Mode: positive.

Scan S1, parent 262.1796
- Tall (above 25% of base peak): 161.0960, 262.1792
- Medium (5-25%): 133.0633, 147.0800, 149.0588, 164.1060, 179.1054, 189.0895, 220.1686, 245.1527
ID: Neutral losses: NH3 to 245.1527, C2H2O to 220.1686. Composition C16H24NO2+; not identified further. This scan alone may not settle the call. tR 12.2 min.

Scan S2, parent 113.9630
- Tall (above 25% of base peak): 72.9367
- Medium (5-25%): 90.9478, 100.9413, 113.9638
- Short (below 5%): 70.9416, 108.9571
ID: Reads as inorganic or metal-containing ion. tR 12.4 min.

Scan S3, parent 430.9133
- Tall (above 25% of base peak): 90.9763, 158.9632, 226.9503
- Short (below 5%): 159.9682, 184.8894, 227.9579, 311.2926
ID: Reads as salt cluster ion (C6H6O12Na7+). tR 12.2 min.

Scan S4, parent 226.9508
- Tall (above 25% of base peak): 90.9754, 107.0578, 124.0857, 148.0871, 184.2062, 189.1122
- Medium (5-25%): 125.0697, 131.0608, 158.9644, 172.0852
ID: Reads as inorganic or metal-containing ion. This scan alone may not settle the call. tR 12.2 min.

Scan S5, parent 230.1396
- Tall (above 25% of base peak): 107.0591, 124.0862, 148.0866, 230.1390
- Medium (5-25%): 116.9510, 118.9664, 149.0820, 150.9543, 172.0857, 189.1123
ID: Best ion formula, uncertain: C12H16N5+. This scan alone may not settle the call. tR 12.3 min.

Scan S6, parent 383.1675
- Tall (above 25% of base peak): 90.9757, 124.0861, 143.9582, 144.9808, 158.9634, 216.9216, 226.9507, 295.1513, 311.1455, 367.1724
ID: Not annotated. tR 11.7 min.

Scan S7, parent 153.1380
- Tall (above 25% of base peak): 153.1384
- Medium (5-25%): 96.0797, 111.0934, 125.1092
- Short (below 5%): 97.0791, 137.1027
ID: Composition C9H17N2+; not identified further. This scan alone may not settle the call. tR 12.1 min.

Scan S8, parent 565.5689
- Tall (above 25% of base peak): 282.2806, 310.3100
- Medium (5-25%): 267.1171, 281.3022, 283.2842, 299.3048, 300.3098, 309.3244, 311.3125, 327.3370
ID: Composition C36H73N2O2+; not identified further. This scan alone may not settle the call. tR 10.9 min.

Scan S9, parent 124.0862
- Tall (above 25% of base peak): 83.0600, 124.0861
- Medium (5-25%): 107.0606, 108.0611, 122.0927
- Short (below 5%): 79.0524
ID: Neutral losses: NH3 to 107.0606. Composition C6H10N3+; not identified further. This scan alone may not settle the call. tR 12.2 min.

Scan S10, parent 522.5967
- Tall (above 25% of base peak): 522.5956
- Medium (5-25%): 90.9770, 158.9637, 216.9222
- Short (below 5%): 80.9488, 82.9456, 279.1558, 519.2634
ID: Reads as inorganic or metal-containing ion. tR 12.1 min.

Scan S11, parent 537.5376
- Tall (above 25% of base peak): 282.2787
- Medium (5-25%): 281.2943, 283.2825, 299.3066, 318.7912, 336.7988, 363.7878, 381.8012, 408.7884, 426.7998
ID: [M+H]+ of C34H68N2O2; a weak lead is N-[2-(hexadecanoylamino)ethyl]hexadecanamide, CCCCCCCCCCCCCCCC(=O)NCCNC(=O)CCCCCCCCCCCCCCC or something close to it. tR 10.9 min.
Ranked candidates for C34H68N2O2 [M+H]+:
- N-[2-(hexadecanoylamino)ethyl]hexadecanamide, CCCCCCCCCCCCCCCC(=O)NCCNC(=O)CCCCCCCCCCCCCCC 63%
- not listed 37%

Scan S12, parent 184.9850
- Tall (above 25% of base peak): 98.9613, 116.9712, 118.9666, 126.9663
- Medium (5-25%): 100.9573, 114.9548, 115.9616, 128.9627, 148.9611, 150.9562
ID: Reads as inorganic or metal-containing ion. tR 12.3 min.

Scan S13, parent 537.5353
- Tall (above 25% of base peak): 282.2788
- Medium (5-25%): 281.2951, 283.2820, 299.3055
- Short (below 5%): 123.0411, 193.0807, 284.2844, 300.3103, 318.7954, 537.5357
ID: [M+H]+ of C34H68N2O2; a weak lead is N-[2-(hexadecanoylamino)ethyl]hexadecanamide, CCCCCCCCCCCCCCCC(=O)NCCNC(=O)CCCCCCCCCCCCCCC or something close to it. Class: Fatty Acyls. This scan alone may not settle the call. tR 11.8 min.
Ranked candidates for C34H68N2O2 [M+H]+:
- N-[2-(hexadecanoylamino)ethyl]hexadecanamide, CCCCCCCCCCCCCCCC(=O)NCCNC(=O)CCCCCCCCCCCCCCC 58%
- not listed 42%

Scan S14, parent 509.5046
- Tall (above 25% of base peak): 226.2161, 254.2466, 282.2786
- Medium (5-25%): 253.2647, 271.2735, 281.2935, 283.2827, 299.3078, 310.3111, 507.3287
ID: Composition C32H65N2O2+; not identified further. This scan alone may not settle the call. tR 10.9 min.

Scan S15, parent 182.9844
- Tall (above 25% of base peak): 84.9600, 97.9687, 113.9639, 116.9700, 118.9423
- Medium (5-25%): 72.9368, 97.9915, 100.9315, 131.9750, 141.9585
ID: Reads as inorganic or metal-containing ion. tR 12.5 min.

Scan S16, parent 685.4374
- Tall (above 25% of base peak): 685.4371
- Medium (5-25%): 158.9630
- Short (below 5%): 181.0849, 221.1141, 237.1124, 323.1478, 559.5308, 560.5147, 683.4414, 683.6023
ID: Best ion formula, uncertain: C42H63NaO4P+. This ion alone may not settle the call. tR 11.7 min.

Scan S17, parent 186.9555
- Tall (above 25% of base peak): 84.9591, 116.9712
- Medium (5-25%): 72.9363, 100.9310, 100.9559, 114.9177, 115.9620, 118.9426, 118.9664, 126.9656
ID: Reads as inorganic or metal-containing ion. tR 12.5 min.

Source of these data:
Instrument: maXis
Run type: blank
Method: C18 positive ESI maXis
Study: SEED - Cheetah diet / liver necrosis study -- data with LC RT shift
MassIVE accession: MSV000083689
